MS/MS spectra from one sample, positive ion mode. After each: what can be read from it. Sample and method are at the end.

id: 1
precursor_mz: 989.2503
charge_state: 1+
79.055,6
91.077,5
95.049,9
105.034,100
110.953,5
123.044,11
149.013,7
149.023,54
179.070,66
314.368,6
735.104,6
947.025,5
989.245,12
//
Low-mass fragments fit 123.044 C7H7O2+, 95.049 C6H7O+, 79.055 C6H7+. No formula scored well. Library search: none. Observed at 5.5 min.

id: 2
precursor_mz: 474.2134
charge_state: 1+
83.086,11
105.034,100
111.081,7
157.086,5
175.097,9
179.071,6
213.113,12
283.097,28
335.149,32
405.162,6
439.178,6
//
Formula candidates: C25H32NO8+ (89% of fragment height). If C25H32NO8+: fragments: 335.149 C18H23O6+, 283.097 C17H15O4+, 213.113 C11H17O4+, 179.071 C10H11O3+, 175.097 C8H15O4+, 157.086 C8H13O3+, 111.081 C7H11O+, 105.034 C7H5O+, 83.086 C6H11+. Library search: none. Observed at 5.7 min.

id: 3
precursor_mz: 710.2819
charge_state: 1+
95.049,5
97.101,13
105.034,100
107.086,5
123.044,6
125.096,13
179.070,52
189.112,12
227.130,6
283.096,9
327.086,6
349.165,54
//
Low-mass fragments fit 125.096 C8H13O+, 123.044 C7H7O2+, 97.101 C7H13+, 95.049 C6H7O+. Formula candidates: C37H44NO13+ (98% of fragment height). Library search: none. Observed at 5.9 min.

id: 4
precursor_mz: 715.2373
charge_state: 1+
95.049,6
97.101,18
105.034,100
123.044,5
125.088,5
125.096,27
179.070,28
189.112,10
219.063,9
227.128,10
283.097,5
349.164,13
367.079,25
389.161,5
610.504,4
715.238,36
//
Low-mass fragments fit 125.096 C8H13O+, 97.101 C7H13+, 95.049 C6H7O+. Formula candidates: C37H40NaO13+ (91% of fragment height). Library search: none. Observed at 5.9 min.

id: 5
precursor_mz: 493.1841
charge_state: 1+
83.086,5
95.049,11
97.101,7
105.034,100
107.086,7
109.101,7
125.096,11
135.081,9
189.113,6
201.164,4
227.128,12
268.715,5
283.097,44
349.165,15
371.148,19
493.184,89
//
Tentative composition C26H30NaO8+. Observed at 5.9 min.
Peak formulas, by exact mass: 83.086: C6H11+; 95.049: C6H7O+; 97.101: C7H13+; 105.034: C7H5O+; 107.086: C8H11+; 109.101: C8H13+; 125.096: C8H13O+; 135.081: C9H11O+; 189.113: C9H17O4+; 201.164: C15H21+; 227.128: C12H19O4+; 283.097: C17H15O4+; 349.165: C19H25O6+ loss of C7H5NaO2; 493.184: C26H30NaO8+ (precursor)
Possible structures for C26H30O8 [M+Na]+ (probability): Astellolide A, CC(=O)OCC1(C)CCCC2(COC(C)=O)C3=C(CC(OC(=O)c4ccccc4)C12)C(=O)OC3 (0.13); other (0.87)

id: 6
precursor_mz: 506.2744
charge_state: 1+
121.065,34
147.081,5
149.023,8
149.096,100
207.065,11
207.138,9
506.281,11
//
Formula candidates: C27H40NO8+ (79% of fragment height). If C27H40NO8+: assigned ions: 207.138 C13H19O2+, 207.065 C11H11O4+, 149.096 C10H13O+, 149.023 C8H5O3+, 147.081 C10H11O+, 121.065 C8H9O+. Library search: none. Observed at 6.1 min.

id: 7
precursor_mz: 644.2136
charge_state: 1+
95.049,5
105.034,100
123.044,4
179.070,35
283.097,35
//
Formula candidates: C35H34NO11+ (100% of fragment height). If C35H34NO11+: main product ions: 283.097 C17H15O4+, 179.070 C10H11O3+, 123.044 C7H7O2+, 105.034 C7H5O+, 95.049 C6H7O+. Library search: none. Observed at 6.3 min.

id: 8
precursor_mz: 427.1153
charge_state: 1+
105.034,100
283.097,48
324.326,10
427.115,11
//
Tentatively Glyceryl tribenzoate, O=C(OCC(COC(=O)c1ccccc1)OC(=O)c1ccccc1)c1ccccc1 (C24H20O6, [M+Na]+). Class: Benzene and substituted derivatives. Observed at 6.4 min.
Peak formulas, by exact mass: 105.034: C7H5O+; 283.097: C17H15O4+ loss of C7H5NaO2; 427.115: C24H20NaO6+ (precursor)
Possible structures for C24H20O6 [M+Na]+ (probability): Glyceryl tribenzoate, O=C(OCC(COC(=O)c1ccccc1)OC(=O)c1ccccc1)c1ccccc1 (0.56); CC1=C(C)C(=O)C(COC(=O)c2ccccc2)=C(COC(=O)c2ccccc2)C1=O (0.06); 3,3-dibenzoyloxypropyl benzoate, O=C(OCCC(OC(=O)c1ccccc1)OC(=O)c1ccccc1)c1ccccc1 (0.04); other (0.34)

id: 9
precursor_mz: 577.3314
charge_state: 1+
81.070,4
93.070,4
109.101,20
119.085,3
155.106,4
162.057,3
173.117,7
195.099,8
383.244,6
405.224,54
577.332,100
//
Low-mass fragments fit 155.106 C9H15O2+, 119.085 C9H11+, 109.101 C8H13+, 93.070 C7H9+, 81.070 C6H9+. No formula scored well. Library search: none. Observed at 6.5 min.

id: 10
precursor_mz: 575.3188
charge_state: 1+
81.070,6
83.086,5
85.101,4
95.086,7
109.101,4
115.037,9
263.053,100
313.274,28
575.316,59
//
Low-mass fragments fit 95.086 C7H11+, 83.086 C6H11+, 81.070 C6H9+. No formula scored well. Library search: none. Observed at 7.2 min.

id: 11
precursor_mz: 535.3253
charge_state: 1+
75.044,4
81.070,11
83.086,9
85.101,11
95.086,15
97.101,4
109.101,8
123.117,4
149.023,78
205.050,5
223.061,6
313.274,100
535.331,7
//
Low-mass fragments fit 109.101 C8H13+, 95.086 C7H11+, 85.101 C6H13+, 83.086 C6H11+, 81.070 C6H9+. Formula candidates: C30H47O8+ (92% of fragment height). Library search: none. Observed at 7.3 min.

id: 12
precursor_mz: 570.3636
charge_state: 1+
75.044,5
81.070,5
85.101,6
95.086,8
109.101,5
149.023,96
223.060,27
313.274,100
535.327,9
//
Low-mass fragments fit 95.086 C7H11+, 85.101 C6H13+, 81.070 C6H9+. No formula scored well. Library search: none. Observed at 7.3 min.

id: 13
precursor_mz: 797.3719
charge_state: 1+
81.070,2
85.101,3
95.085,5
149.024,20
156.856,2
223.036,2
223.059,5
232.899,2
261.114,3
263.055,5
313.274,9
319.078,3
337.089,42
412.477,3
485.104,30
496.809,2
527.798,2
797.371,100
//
Low-mass fragments fit 95.085 C7H11+, 85.101 C6H13+, 81.070 C6H9+. No formula scored well. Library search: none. Observed at 7.4 min.

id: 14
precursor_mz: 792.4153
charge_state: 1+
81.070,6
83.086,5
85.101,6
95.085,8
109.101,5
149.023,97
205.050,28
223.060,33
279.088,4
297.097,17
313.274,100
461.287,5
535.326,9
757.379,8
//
Low-mass fragments fit 95.085 C7H11+, 85.101 C6H13+, 81.070 C6H9+. No formula scored well. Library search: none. Observed at 7.4 min.

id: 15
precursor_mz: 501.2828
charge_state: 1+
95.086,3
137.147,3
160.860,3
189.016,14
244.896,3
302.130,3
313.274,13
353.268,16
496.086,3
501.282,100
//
Tentative composition C27H42NaO7+. Another ion of the same compound would help confirm this. Observed at 7.6 min.
Peak formulas, by exact mass: 95.086: C7H11+; 189.016: C8H6NaO4+; 313.274: C19H37O3+ loss of C8H5NaO4; 501.282: C27H42NaO7+ (precursor)

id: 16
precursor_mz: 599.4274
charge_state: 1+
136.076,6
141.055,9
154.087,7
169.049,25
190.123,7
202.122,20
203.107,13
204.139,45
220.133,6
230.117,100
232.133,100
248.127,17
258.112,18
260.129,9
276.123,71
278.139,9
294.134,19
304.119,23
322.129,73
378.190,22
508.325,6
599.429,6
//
Low-mass fragments fit 154.087 C8H12NO2+, 141.055 C7H9O3+, 136.076 C8H10NO+. No formula scored well. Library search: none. Observed at 7.7 min.

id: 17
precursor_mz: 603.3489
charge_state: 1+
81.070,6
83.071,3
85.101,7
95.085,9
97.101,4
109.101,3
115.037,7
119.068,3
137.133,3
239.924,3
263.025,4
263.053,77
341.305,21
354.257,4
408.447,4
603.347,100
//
Low-mass fragments fit 95.085 C7H11+, 85.101 C6H13+, 81.070 C6H9+. No formula scored well. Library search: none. Observed at 7.8 min.

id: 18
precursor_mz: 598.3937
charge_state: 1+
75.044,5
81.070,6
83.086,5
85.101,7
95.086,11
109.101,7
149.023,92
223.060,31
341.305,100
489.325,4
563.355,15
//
Mass differences fit H2O + NH3 to 563.355. Low-mass fragments fit 109.101 C8H13+, 95.086 C7H11+, 85.101 C6H13+, 81.070 C6H9+, 75.044 C3H7O2+. No formula scored well. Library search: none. Observed at 7.8 min.

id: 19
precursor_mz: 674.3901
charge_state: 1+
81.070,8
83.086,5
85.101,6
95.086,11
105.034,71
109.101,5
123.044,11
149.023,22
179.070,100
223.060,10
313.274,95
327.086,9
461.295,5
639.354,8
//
Formula candidates: C37H56NO10+ (95% of fragment height). The first would be C37H52O10 as [M+NH4]+. If C37H56NO10+: assigned ions: 639.354 C37H51O9+, 327.086 C18H15O6+, 313.274 C19H37O3+, 223.060 C11H11O5+, 179.070 C10H11O3+, 149.023 C8H5O3+, 123.044 C7H7O2+, 109.101 C8H13+, 105.034 C7H5O+, 95.086 C7H11+, 85.101 C6H13+, 83.086 C6H11+, 81.070 C6H9+. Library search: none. Observed at 8.0 min.

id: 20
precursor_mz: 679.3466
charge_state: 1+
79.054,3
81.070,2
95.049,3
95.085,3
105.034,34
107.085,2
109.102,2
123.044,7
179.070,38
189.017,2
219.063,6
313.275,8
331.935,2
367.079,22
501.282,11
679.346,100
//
Formula candidates: C37H52NaO10+ (97% of fragment height). The first would be C37H52O10 as [M+Na]+. If C37H52NaO10+: assigned ions: 501.282 C27H42NaO7+, 367.079 C18H16NaO7+, 313.275 C19H37O3+, 219.063 C10H12NaO4+, 189.017 C8H6NaO4+, 179.070 C10H11O3+, 123.044 C7H7O2+, 109.102 C8H13+, 107.085 C8H11+, 105.034 C7H5O+, 95.085 C7H11+, 95.049 C6H7O+, 81.070 C6H9+, 79.054 C6H7+. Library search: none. Observed at 8.1 min.

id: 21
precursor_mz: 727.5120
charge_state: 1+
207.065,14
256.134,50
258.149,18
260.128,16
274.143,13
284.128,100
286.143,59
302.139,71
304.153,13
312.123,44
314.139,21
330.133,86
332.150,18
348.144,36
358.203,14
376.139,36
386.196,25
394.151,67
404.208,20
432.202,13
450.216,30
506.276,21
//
Formula candidates: C39H71N2O10+ (88% of fragment height). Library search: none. Observed at 8.2 min.

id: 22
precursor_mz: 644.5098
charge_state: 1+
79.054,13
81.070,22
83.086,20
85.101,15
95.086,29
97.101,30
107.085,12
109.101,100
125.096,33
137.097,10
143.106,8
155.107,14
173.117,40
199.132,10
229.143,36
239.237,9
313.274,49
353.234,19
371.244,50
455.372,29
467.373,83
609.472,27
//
Tentative composition C36H70NO8+. Observed at 8.5 min.
Peak formulas, by exact mass: 79.054: C6H7+; 81.070: C6H9+; 83.086: C6H11+; 85.101: C6H13+; 95.086: C7H11+; 97.101: C7H13+; 107.085: C8H11+; 109.101: C8H13+; 125.096: C8H13O+; 137.097: C9H13O+; 143.106: C8H15O2+; 155.107: C9H15O2+; 173.117: C9H17O3+; 199.132: C11H19O3+; 229.143: C12H21O4+; 239.237: C16H31O+; 313.274: C19H37O3+; 353.234: C20H33O5+; 371.244: C20H35O6+; 455.372: C27H51O5+ loss of C9H19NO3; 467.373: C28H51O5+ loss of C8H19NO3; 609.472: C36H65O7+ loss of H2O + NH3

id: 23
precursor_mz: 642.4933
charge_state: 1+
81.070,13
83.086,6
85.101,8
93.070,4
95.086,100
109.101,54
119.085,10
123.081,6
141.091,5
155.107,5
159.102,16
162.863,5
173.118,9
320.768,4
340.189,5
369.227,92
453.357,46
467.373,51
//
C36H68NO8+; most likely C36H64O8 as [M+NH4]+. No structure assigned. Observed at 8.6 min.
Peak formulas, by exact mass: 81.070: C6H9+; 83.086: C6H11+; 85.101: C6H13+; 93.070: C7H9+; 95.086: C7H11+; 109.101: C8H13+; 119.085: C9H11+; 123.081: C8H11O+; 141.091: C8H13O2+; 155.107: C9H15O2+; 159.102: C8H15O3+; 173.118: C9H17O3+; 369.227: C20H33O6+; 453.357: C27H49O5+ loss of C9H19NO3; 467.373: C28H51O5+ loss of C8H17NO3

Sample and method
Species named by the depositors: Homo sapiens
Instrument: Q Exactive
Preparation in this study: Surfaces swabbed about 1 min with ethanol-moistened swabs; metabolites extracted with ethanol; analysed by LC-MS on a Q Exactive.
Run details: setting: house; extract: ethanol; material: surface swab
Title: Homechem LCMS data
Keywords: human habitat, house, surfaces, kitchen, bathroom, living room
